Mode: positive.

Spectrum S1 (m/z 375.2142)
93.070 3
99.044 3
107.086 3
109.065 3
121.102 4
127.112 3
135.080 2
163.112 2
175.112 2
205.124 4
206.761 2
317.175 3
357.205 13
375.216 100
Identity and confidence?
C20H32NaO5+; most likely C20H32O5 as [M+Na]+. No structure assigned. Estimated probability 0.84. Elutes at 234 s.
Fragment ions: 375.216 C20H32NaO5+ precursor | 357.205 C20H30NaO4+ (loss of H2O) | 175.112 C12H15O+ | 163.112 C11H15O+ | 135.080 C9H11O+ | 127.112 C8H15O+ | 121.102 C9H13+ | 109.065 C7H9O+ | 107.086 C8H11+ | 99.044 C5H7O2+ | 93.070 C7H9+
Chance of each structure for C20H32O5 [M+Na]+: CC1=CC(=O)CC(C)(O)C2C(O)CC(C)(O)C2C(=O)C(C(C)C)CC1: 0.06 | CC1=CC(O)CC2(C)OC2CC2(C(C)C)CCC(C)(O2)C(O)CC1=O: 0.04 | PGI2, CCCCCC(O)C=CC1C(O)CC2OC(=CCCCC(=O)O)CC21: 0.03 | none of these: 0.87

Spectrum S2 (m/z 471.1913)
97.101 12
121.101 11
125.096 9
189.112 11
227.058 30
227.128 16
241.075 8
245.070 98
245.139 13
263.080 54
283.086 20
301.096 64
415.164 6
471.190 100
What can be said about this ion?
Ranked ion formulas (unconfirmed): C20H31N4O7S+, score 0.16. Small ions: 125.096 C8H13O+, 121.101 C9H13+, 97.101 C7H13+. Elutes at 238 s.

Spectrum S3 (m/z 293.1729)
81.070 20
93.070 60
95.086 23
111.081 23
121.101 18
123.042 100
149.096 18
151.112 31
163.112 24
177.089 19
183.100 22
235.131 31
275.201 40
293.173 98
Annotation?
Best ion formula, uncertain: C15H26NaO4+. Possibly formed in the source. Estimated probability 0.79. Elutes at 238 s.
Fragment ions: 293.173 C15H26NaO4+ precursor | 235.131 C12H20NaO3+ (loss of C3H6O) | 183.100 C8H16NaO3+ (loss of C7H10O) | 177.089 C9H14NaO2+ (loss of C6H12O2) | 163.112 C11H15O+ (loss of C4H11NaO3) | 151.112 C10H15O+ (loss of C5H11NaO3) | 149.096 C10H13O+ (loss of C5H13NaO3) | 123.042 C5H8NaO2+ (loss of C10H18O2) | 121.101 C9H13+ (loss of C6H13NaO4) | 111.081 C7H11O+ (loss of C8H15NaO3) | 95.086 C7H11+ (loss of C8H15NaO4) | 93.070 C7H9+ | 81.070 C6H9+

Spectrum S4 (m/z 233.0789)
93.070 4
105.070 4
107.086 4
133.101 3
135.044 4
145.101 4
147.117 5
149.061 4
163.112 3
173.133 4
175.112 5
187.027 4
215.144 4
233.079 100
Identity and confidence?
Best ion formula, uncertain: C11H14NaO4+. This scan alone may not settle the call. Estimated probability 0.72. Elutes at 237 s.
Fragment ions: 233.079 C11H14NaO4+ precursor | 149.061 C9H9O2+ (loss of C2H5NaO2) | 135.044 C8H7O2+ (loss of C3H7NaO2) | 107.086 C8H11+ (loss of C3H3NaO4) | 105.070 C8H9+ (loss of C3H5NaO4) | 93.070 C7H9+ (loss of C4H5NaO4)

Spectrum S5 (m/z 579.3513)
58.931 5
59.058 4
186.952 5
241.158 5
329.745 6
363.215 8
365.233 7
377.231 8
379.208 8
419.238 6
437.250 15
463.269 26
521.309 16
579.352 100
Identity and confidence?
Best ion formula, uncertain: C30H52NaO9+. Estimated probability 0.66. Elutes at 235 s.
Fragment ions: 579.352 C30H52NaO9+ precursor | 521.309 C27H46NaO8+ (loss of C3H6O) | 437.250 C22H38NaO7+ (loss of C8H14O2) | 379.208 C19H32NaO6+ | 377.231 C20H34NaO5+ | 365.233 C21H33O5+ | 363.215 C19H32NaO5+ | 241.158 C17H21O+

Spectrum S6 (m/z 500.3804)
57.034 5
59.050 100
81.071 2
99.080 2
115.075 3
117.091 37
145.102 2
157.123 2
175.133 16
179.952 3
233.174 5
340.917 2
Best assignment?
[M+NH4]+ of C24H50O9, probably PPG (8), CC(O)COC(C)COC(C)COC(C)COC(C)COC(C)COC(C)COC(C)CO. Estimated probability 0.72. Elutes at 239 s.
Fragment ions: 233.174 C12H25O4+ | 175.133 C9H19O3+ | 117.091 C6H13O2+ | 59.050 C3H7O+ | 57.034 C3H5O+
Chance of each structure for C24H50O9 [M+NH4]+: PPG (8), CC(O)COC(C)COC(C)COC(C)COC(C)COC(C)COC(C)COC(C)CO: 0.72 | CC(O)COC(C)COC(C)COC(C)COCC(C)OCC(C)OCC(C)OCC(C)O: 0.06 | none of these: 0.22

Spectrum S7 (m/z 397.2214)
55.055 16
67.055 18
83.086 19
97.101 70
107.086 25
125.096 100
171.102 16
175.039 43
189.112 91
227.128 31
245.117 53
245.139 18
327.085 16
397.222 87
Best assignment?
Best ion formula, uncertain: C21H33O7+. Another ion of the same compound would help confirm this. Estimated probability 0.59. Elutes at 236 s.
Fragment ions: 397.222 C21H33O7+ precursor | 245.139 C12H21O5+ (loss of C9H12O2) | 227.128 C12H19O4+ (loss of C9H14O3) | 189.112 C9H17O4+ | 175.039 C10H7O3+ | 171.102 C9H15O3+ | 125.096 C8H13O+ | 107.086 C8H11+ | 97.101 C7H13+ | 83.086 C6H11+ | 67.055 C5H7+ | 55.055 C4H7+

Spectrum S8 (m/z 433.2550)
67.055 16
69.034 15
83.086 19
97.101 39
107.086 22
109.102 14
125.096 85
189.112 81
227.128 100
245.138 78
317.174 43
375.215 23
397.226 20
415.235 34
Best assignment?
Ranked ion formulas (unconfirmed): C20H37N2O8+, score 0.24. Small ions: 125.096 C8H13O+, 109.102 C8H13+, 107.086 C8H11+, 97.101 C7H13+, 83.086 C6H11+, 69.034 C4H5O+, 67.055 C5H7+. Elutes at 237 s.

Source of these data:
Organism or sample type: Homo sapiens
Acquired on: Q Exactive
Treatment: bacteriophage therapy with antibiotics
Extract: methanol-water (4:1)
Method: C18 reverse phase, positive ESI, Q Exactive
Clinical group: Staphylococcus aureus device infection
Material: saliva swab
Project: Bacteriophage
